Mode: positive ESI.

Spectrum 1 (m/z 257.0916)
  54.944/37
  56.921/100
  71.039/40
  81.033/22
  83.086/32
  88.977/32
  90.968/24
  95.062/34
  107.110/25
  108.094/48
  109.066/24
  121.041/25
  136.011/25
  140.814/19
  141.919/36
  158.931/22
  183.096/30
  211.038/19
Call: Unknown. Elutes at 58.1 min.

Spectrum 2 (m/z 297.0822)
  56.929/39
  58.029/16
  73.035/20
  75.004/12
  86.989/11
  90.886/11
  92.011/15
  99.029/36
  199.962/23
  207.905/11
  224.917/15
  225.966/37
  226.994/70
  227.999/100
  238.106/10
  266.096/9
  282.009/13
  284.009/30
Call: Unassigned. Elutes at 58.1 min.

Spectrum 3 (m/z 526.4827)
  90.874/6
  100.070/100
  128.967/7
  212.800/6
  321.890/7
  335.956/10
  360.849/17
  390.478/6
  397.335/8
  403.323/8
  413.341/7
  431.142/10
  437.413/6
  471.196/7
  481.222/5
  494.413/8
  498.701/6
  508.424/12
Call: Best ion formula, uncertain: C32H64NO4+. Much of the strong signal is not assigned to this ion. Elutes at 58.1 min.

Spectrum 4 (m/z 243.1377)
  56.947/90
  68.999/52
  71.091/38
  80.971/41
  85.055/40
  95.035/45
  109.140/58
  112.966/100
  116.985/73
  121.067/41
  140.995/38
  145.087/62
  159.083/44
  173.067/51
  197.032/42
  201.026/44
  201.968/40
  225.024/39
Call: Unknown. Elutes at 58.1 min.

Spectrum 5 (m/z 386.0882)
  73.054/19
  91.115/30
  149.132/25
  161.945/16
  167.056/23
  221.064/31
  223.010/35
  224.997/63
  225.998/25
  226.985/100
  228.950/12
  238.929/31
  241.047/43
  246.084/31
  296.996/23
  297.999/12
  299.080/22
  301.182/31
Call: Not annotated. Elutes at 58.1 min.

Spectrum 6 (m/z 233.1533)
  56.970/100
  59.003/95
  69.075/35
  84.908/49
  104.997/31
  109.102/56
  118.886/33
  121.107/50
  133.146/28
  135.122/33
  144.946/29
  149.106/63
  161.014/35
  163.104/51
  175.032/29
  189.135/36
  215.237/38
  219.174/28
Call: Not annotated. Elutes at 58.1 min.

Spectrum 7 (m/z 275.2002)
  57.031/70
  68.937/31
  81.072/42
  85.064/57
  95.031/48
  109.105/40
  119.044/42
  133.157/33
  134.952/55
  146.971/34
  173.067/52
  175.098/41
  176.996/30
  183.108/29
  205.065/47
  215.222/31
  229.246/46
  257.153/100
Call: Not annotated. Elutes at 58.1 min.

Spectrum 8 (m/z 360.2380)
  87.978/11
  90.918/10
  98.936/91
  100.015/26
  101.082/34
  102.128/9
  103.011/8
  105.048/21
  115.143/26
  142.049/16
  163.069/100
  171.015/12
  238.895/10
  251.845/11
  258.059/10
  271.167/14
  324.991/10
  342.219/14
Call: Unassigned. Elutes at 58.1 min.

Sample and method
Organism: Homo sapiens
Acquired on: Orbitrap Eclipse
This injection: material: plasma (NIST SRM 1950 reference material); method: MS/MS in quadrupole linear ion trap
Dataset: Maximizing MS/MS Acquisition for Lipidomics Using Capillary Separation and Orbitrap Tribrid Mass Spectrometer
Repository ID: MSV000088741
